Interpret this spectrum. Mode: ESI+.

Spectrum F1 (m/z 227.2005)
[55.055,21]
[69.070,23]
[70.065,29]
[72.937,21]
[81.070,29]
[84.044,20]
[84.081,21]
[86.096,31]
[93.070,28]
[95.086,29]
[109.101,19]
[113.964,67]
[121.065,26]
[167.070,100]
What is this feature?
Small ions: 109.101 C8H13+, 95.086 C7H11+, 81.070 C6H9+, 69.070 C5H9+, 55.055 C4H7+. RT = 6.4 min

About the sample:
Sample origin: Mus musculus
Instrument: Q Exactive
Sample metadata: time: 12 days post infection; material: colon contents; method: reverse phase C8, positive ESI, Q Exactive Plus, ddMS2; treatment: Trypanosoma cruzi infection
Study: Mice GIMap Large-Intestine Positive
Accession: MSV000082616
